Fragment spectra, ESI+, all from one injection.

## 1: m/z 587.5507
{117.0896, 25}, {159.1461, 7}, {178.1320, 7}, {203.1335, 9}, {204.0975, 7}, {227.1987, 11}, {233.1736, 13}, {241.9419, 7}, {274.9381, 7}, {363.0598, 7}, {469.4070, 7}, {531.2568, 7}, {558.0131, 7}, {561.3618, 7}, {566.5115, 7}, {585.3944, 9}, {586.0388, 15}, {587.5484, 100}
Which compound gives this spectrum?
Ion formula probably C36H72N2NaO2+. This ion alone may not settle the call. Observed at 541 s.

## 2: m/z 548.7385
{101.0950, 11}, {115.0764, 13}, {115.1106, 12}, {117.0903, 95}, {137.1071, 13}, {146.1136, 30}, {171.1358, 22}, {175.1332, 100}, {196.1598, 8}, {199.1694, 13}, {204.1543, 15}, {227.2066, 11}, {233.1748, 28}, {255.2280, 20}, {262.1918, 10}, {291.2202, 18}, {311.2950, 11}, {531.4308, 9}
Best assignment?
Small ions: 137.1071 C8H13N2+. Observed at 526 s.

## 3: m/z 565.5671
{117.0916, 4} = C6H13O2+, {175.1344, 4}, {233.1729, 2}, {281.2955, 12} = C18H37N2+, {282.2803, 54} = C18H36NO+, {283.2838, 11}, {299.3062, 15} = C18H39N2O+, {300.3089, 3}, {309.3292, 11}, {310.3118, 55} = C20H40NO+, {311.3148, 13}, {312.3178, 2}, {327.3375, 10} = C20H43N2O+, {328.3421, 4}, {565.5674, 100} = precursor
Annotation?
Likely N-[2-(hexadecanoylamino)ethyl]octadecanamide, CCCCCCCCCCCCCCCCCC(=O)NCCNC(=O)CCCCCCCCCCCCCCC or a close isomer (C36H72N2O2, [M+H]+). Class: Fatty Acyls. (p = 0.73). Observed at 542 s.
Possible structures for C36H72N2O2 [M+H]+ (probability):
  0.73 N-[2-(hexadecanoylamino)ethyl]octadecanamide, CCCCCCCCCCCCCCCCCC(=O)NCCNC(=O)CCCCCCCCCCCCCCC
  0.27 not listed

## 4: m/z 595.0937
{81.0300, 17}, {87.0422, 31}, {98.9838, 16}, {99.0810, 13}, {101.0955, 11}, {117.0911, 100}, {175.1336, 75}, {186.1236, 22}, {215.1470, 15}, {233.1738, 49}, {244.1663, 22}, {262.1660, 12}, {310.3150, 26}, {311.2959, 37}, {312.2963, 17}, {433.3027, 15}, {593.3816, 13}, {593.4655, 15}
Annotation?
Small ions: 99.0810 C6H11O+. Observed at 546 s.

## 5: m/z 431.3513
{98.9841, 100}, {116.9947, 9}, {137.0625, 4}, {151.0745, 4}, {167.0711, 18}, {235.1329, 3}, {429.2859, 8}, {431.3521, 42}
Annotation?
The ion is C28H47O3+. This scan alone may not settle the call. Some main peaks are unassigned, so the spectrum may be mixed. Observed at 548 s.

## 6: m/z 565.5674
{87.0439, 3} = C4H7O2+, {117.0913, 13} = C6H13O2+, {118.0945, 2}, {137.1062, 2}, {146.1113, 2}, {175.1338, 15}, {233.1731, 4}, {281.2959, 13} = C18H37N2+, {282.2797, 63} = C18H36NO+, {283.2835, 17}, {291.2201, 2}, {299.3064, 11} = C18H39N2O+, {309.3275, 13} = C20H41N2+, {310.3112, 61} = C20H40NO+, {311.3150, 18}, {327.3395, 18}, {328.3377, 2}, {565.5662, 100} = precursor
Best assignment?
Likely N-[2-(hexadecanoylamino)ethyl]octadecanamide, CCCCCCCCCCCCCCCCCC(=O)NCCNC(=O)CCCCCCCCCCCCCCC or a close isomer (C36H72N2O2, [M+H]+). (p = 0.72). Observed at 539 s.
Possible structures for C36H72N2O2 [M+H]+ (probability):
  0.72 N-[2-(hexadecanoylamino)ethyl]octadecanamide, CCCCCCCCCCCCCCCCCC(=O)NCCNC(=O)CCCCCCCCCCCCCCC
  0.28 not listed

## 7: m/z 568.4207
{87.0432, 8} = C4H7O2+, {99.0807, 7} = C6H11O+, {117.0909, 100} = C6H13O2+, {137.1061, 12}, {146.1122, 27}, {175.1318, 54} = C9H19O3+, {233.1735, 27} = C12H25O4+, {281.2920, 12}, {282.2794, 47} = C18H36NO+, {283.2846, 8}, {291.2132, 9}, {299.3069, 20}, {309.3282, 9}, {310.3109, 65} = C20H40NO+, {311.3138, 16}, {327.3387, 20}, {565.5709, 81}, {566.5693, 42}
What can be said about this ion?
Ion formula probably C32H58NO7+. This scan alone may not settle the call. (p = 0.79). Observed at 535 s.

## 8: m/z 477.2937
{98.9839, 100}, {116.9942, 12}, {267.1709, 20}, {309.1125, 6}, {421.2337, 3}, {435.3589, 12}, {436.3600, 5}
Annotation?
Tentative formulas, best first: C24H42N2NaO6+ (67% of fragment height). Observed at 531 s.

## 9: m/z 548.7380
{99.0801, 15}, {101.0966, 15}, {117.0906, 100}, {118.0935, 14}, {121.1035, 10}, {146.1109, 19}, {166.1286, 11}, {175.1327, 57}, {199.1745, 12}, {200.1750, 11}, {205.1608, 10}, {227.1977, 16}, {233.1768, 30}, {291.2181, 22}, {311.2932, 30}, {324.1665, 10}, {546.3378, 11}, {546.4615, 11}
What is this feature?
Small ions: 101.0966 C6H13O+. Observed at 523 s.

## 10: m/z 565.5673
{117.0915, 6} = C6H13O2+, {175.1328, 7}, {233.1751, 3}, {281.2964, 15} = C18H37N2+, {282.2802, 64} = C18H36NO+, {283.2820, 13}, {299.3063, 14} = C18H39N2O+, {300.3110, 3}, {309.3285, 12}, {310.3115, 59} = C20H40NO+, {311.3140, 13}, {312.3142, 3}, {327.3370, 13} = C20H43N2O+, {328.3411, 3}, {565.5667, 100} = precursor
Which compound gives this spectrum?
Likely N-[2-(hexadecanoylamino)ethyl]octadecanamide, CCCCCCCCCCCCCCCCCC(=O)NCCNC(=O)CCCCCCCCCCCCCCC or a close isomer (C36H72N2O2, [M+H]+). Class: Fatty Acyls. (p = 0.73). Observed at 541 s.
Possible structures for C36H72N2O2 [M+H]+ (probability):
  0.73 N-[2-(hexadecanoylamino)ethyl]octadecanamide, CCCCCCCCCCCCCCCCCC(=O)NCCNC(=O)CCCCCCCCCCCCCCC
  0.27 not listed

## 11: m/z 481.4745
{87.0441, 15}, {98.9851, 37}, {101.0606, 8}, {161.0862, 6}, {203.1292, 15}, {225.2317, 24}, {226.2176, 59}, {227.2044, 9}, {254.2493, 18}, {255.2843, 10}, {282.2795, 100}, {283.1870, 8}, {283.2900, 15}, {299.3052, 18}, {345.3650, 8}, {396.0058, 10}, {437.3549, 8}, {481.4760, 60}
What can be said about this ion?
Small ions: 101.0606 C5H9O2+, 87.0441 C4H7O2+. Observed at 543 s.

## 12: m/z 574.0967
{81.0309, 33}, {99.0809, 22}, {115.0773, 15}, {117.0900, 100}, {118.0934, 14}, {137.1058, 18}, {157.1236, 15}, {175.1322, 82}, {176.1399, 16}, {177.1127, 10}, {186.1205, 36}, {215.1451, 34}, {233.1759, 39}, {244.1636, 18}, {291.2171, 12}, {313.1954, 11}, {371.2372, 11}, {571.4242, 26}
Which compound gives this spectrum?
Small ions: 99.0809 C6H11O+. Observed at 537 s.

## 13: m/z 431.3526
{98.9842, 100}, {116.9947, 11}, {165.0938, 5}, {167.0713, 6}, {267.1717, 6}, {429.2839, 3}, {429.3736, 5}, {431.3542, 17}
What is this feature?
Ion formula probably C28H47O3+. This scan alone may not settle the call. Some main peaks are unassigned, so the spectrum may be mixed. Observed at 547 s.

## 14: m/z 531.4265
{108.0856, 12}, {117.0941, 7}, {121.9199, 8}, {171.1373, 100} = C10H19O2+, {172.1395, 10}, {175.1371, 7}, {183.1741, 6} = C12H23O+, {198.9113, 8}, {199.1697, 59} = C12H23O2+, {200.1755, 19}, {227.2003, 71} = C14H27O2+, {230.9996, 7}, {255.2335, 89}, {256.2387, 9}, {313.3177, 7}, {496.3278, 6}, {528.3958, 8}, {529.3314, 14}
Identity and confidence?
The ion is C30H59O7+. This scan alone may not settle the call. (p = 0.92). Observed at 526 s.

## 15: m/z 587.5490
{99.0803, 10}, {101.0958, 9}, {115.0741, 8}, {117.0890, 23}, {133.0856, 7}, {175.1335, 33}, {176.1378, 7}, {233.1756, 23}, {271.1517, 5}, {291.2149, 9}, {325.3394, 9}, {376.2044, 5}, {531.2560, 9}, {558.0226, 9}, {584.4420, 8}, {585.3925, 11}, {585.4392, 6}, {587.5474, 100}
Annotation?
Ion formula probably C36H72N2NaO2+. This ion alone may not settle the call. Observed at 543 s.

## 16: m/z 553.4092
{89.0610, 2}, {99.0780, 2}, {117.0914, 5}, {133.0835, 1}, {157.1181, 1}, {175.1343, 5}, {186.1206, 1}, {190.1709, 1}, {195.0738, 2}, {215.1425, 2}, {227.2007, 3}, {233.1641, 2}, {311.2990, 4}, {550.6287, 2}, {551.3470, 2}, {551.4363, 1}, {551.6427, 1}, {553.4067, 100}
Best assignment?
Ion formula probably C30H58NaO7+. This ion alone may not settle the call. Observed at 524 s.

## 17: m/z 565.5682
{99.0808, 12} = C6H11O+, {108.0844, 7}, {117.0912, 38} = C6H13O2+, {169.9837, 7}, {175.1356, 26} = C12H17N+•, {233.1722, 12}, {281.2925, 17}, {282.2786, 79} = C18H36NO+, {283.2789, 16}, {299.3049, 9} = C18H39N2O+, {309.3273, 28} = C20H41N2+, {310.3126, 62}, {311.3188, 20}, {327.3383, 12} = C20H43N2O+, {349.2547, 8}, {563.3498, 9}, {563.4045, 6}, {565.5654, 100} = precursor
Identity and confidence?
Likely N-[2-(hexadecanoylamino)ethyl]octadecanamide, CCCCCCCCCCCCCCCCCC(=O)NCCNC(=O)CCCCCCCCCCCCCCC or a close isomer (C36H72N2O2, [M+H]+). Class: Fatty Acyls. (p = 0.75). Observed at 535 s.
Possible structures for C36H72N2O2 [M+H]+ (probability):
  0.75 N-[2-(hexadecanoylamino)ethyl]octadecanamide, CCCCCCCCCCCCCCCCCC(=O)NCCNC(=O)CCCCCCCCCCCCCCC
  0.25 not listed

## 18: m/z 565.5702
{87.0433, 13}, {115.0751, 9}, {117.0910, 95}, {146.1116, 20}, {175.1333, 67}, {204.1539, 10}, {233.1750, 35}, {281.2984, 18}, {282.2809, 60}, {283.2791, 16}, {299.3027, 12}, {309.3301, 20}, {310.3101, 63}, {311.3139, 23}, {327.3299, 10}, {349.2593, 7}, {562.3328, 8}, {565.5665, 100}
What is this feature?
Ion formula probably C36H73N2O2+. This scan alone may not settle the call. Observed at 536 s.

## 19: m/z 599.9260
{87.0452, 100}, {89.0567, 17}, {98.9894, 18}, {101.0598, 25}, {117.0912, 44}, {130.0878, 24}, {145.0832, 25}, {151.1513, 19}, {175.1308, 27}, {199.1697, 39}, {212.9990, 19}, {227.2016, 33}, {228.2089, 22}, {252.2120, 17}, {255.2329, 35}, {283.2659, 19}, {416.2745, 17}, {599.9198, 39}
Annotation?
Small ions: 117.0912 C6H13O2+. Observed at 541 s.

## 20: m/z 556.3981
{81.0311, 15}, {87.0430, 9} = C4H7O2+, {99.0793, 11}, {108.0853, 12}, {115.0754, 11} = C6H11O2+, {117.0904, 100} = C6H13O2+, {124.0880, 10}, {175.1328, 77} = C9H19O3+, {186.1230, 46}, {195.1487, 10}, {215.1459, 10}, {227.2012, 12} = C14H27O2+, {233.1756, 17} = C12H25O4+, {244.1641, 15}, {309.2367, 11}, {371.2407, 11}, {553.4095, 27}, {554.4169, 26}
What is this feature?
Ion formula probably C34H54NO5+. This scan alone may not settle the call. (p = 0.76). Observed at 527 s.

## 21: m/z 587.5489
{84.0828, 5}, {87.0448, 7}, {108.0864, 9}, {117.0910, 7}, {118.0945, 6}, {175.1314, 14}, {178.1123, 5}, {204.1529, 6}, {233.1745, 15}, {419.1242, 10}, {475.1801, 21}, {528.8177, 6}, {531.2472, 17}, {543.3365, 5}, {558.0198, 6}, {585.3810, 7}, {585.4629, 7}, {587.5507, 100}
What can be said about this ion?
Ion formula probably C36H72N2NaO2+. This ion alone may not settle the call. Observed at 542 s.

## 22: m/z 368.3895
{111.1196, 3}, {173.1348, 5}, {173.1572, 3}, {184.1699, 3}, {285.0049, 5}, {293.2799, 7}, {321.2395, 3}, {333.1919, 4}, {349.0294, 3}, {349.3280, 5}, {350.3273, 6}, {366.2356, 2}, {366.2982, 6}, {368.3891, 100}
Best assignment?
Ion formula probably C24H50NO+. This scan alone may not settle the call. Observed at 533 s.

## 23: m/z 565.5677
{89.0545, 7}, {100.0828, 9}, {117.0915, 56} = C6H13O2+, {175.1330, 47}, {233.1741, 9}, {234.1809, 8}, {281.2946, 21} = C18H37N2+, {282.2799, 100} = C18H36NO+, {283.2615, 27} = C18H35O2+, {299.3051, 18} = C18H39N2O+, {302.7065, 9}, {309.3268, 15} = C20H41N2+, {310.3106, 63} = C20H40NO+, {311.3099, 21}, {327.3404, 31}, {447.2267, 8}, {563.3763, 12}, {565.5660, 73} = precursor
Annotation?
Likely N-[2-(hexadecanoylamino)ethyl]octadecanamide, CCCCCCCCCCCCCCCCCC(=O)NCCNC(=O)CCCCCCCCCCCCCCC or a close isomer (C36H72N2O2, [M+H]+). Class: Fatty Acyls. (p = 0.73). Observed at 534 s.
Possible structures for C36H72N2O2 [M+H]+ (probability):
  0.73 N-[2-(hexadecanoylamino)ethyl]octadecanamide, CCCCCCCCCCCCCCCCCC(=O)NCCNC(=O)CCCCCCCCCCCCCCC
  0.27 not listed

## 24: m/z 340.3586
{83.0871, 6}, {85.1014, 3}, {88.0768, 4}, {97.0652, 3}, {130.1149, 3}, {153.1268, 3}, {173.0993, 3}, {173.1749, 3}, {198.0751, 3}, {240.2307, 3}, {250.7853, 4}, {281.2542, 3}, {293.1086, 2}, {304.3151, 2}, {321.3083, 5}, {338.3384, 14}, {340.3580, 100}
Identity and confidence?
The ion is C22H46NO+. This scan alone may not settle the call. Observed at 533 s.

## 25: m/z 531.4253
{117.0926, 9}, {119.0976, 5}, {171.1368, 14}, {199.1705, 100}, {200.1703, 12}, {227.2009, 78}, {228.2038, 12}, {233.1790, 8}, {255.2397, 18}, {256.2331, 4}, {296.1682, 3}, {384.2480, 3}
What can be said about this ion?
The ion is C30H59O7+. This scan alone may not settle the call. Observed at 525 s.

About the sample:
Species: Homo sapiens
Instrument: maXis
Study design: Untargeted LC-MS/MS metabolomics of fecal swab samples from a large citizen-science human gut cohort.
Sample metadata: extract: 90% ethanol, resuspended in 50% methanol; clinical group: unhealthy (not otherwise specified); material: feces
Study: AmericanGut3K dataset
